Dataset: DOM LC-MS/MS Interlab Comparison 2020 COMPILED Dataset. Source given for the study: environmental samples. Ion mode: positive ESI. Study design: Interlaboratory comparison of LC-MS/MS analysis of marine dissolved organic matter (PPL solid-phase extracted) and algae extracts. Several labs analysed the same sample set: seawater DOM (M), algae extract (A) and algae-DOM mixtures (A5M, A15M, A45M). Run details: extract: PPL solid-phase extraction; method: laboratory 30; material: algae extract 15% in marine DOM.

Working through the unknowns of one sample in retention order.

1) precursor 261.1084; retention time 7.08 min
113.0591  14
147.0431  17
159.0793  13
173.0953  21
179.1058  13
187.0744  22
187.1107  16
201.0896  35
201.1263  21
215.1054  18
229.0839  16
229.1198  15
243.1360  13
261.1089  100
Best ion formula, uncertain: C13H18NaO4+. Confidence 0.60.
Peak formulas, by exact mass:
- 261.1089: C13H18NaO4+ precursor
- 201.0896: C13H13O2+
- 187.1107: C13H15O+
- 187.0744: C12H11O2+
- 179.1058: C11H15O2+
- 173.0953: C12H13O+
- 159.0793: C11H11O+
- 147.0431: C9H7O2+
- 113.0591: C6H9O2+

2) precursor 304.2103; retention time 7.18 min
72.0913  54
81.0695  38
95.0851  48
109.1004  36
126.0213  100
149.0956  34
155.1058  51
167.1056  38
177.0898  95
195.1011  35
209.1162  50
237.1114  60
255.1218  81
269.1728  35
Best ion formula, uncertain: C15H30NO5+. This ion alone may not settle the call. Confidence 0.88.
Peak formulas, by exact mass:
- 269.1728: C15H25O4+
- 209.1162: C12H17O3+
- 167.1056: C10H15O2+
- 155.1058: C9H15O2+
- 149.0956: C10H13O+
- 109.1004: C8H13+
- 95.0851: C7H11+
- 81.0695: C6H9+

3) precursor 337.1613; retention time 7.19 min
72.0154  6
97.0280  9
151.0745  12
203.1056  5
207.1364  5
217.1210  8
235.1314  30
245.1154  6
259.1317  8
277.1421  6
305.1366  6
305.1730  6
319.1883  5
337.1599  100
Fragments with one fitting formula: 151.0745 C9H11O2+, 97.0280 C5H5O2+.

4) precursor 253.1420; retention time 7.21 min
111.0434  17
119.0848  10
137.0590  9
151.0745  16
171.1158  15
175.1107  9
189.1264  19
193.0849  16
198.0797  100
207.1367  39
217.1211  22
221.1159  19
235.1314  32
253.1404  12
Ion C14H21O4+, likely [M+H]+ of C14H20O4; structure open. Confidence 0.70.
Peak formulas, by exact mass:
- 253.1404: C14H21O4+ precursor
- 235.1314: C14H19O3+
- 221.1159: C13H17O3+
- 217.1211: C14H17O2+
- 207.1367: C13H19O2+
- 193.0849: C11H13O3+
- 189.1264: C13H17O+
- 175.1107: C12H15O+
- 171.1158: C13H15+
- 151.0745: C9H11O2+
- 137.0590: C8H9O2+
- 119.0848: C9H11+
- 111.0434: C6H7O2+

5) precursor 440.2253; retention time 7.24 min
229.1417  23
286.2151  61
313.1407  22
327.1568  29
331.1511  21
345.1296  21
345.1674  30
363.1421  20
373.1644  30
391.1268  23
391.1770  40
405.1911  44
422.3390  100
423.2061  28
Ion formula C22H34NO8+; adduct and structure open.

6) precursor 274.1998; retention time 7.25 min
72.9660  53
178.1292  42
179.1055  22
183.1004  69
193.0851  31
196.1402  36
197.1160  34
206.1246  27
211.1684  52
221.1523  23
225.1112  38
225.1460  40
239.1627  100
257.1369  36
Ion C14H28NO4+, likely [M+NH4]+ of C14H24O4; structure open.

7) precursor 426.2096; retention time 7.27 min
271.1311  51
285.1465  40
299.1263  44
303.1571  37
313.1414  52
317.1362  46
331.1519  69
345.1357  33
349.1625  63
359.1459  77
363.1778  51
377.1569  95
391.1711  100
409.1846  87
Ion C21H32NO8+, likely [M+NH4]+ of C21H28O8; structure open. Confidence 0.95.
Peak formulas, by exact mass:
- 377.1569: C20H25O7+
- 363.1778: C20H27O6+
- 359.1459: C20H23O6+
- 349.1625: C19H25O6+
- 331.1519: C19H23O5+
- 317.1362: C18H21O5+
- 313.1414: C19H21O4+
- 303.1571: C18H23O4+
- 299.1263: C18H19O4+
- 285.1465: C18H21O3+

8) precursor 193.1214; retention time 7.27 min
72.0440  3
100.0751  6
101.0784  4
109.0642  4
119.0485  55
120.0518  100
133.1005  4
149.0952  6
Ion formula C12H17O2+; adduct and structure open.
